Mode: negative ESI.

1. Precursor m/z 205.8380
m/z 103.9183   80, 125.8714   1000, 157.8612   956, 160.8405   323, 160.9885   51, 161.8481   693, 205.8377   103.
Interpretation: Likely inorganic or metal-containing ion. Retention time: 19.1 min. Energy setting: 25.

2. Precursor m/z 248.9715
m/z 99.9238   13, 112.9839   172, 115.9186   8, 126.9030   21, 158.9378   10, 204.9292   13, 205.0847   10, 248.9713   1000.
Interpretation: Likely inorganic or metal-containing ion. Retention time: 19.1 min. Energy setting: 25.

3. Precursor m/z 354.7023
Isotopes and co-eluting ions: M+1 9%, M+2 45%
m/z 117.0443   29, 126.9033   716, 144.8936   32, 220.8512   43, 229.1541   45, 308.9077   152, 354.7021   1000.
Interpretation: Likely inorganic or metal-containing ion. Retention time: 19.1 min. Energy setting: 25.

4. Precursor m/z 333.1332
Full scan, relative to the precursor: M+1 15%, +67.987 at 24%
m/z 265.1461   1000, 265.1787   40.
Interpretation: Tentatively Dodecyl sulfate, CCCCCCCCCCCCOS(=O)(=O)O or a related isomer (C12H26O4S, [M-H+HCOONa]-). Another ion of the same compound would help confirm this. Retention time: 19.1 min. Energy setting: 25.
Fragment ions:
  265.1461 C12H25O4S-

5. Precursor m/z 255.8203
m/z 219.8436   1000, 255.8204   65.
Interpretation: Likely inorganic or metal-containing ion. This scan alone may not settle the call. Retention time: 19.1 min. Energy setting: 25.

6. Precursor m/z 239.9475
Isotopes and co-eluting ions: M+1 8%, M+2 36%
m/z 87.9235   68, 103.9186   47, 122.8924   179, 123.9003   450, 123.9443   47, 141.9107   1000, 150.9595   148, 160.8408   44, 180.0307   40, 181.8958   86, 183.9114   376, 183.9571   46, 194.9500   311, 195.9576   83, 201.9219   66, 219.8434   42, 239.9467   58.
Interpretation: Likely inorganic or metal-containing ion. Retention time: 19.1 min. Energy setting: 25.

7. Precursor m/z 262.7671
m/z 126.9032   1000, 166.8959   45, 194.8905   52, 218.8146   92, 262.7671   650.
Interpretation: Likely inorganic or metal-containing ion. Retention time: 19.1 min. Energy setting: 25.

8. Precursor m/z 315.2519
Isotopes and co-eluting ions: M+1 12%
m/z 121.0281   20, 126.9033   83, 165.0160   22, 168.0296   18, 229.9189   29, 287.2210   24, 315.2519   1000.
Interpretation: Ion formula probably C18H35O4-. This scan alone may not settle the call. Retention time: 19.1 min. Energy setting: 25.

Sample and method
Sample origin: Mus musculus
Mass spectrometer: Thermo Q Exactive Plus Orbitrap
Study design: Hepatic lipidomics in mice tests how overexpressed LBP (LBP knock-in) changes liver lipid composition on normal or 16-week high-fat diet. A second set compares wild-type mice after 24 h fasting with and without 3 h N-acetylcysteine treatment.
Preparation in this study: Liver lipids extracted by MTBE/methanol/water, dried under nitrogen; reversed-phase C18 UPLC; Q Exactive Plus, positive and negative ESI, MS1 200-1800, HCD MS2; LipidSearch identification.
Treatment: normal diet
Time: 16 weeks
Genotype: wild type
Method: negative mode, reversed phase C18
Material: liver
Data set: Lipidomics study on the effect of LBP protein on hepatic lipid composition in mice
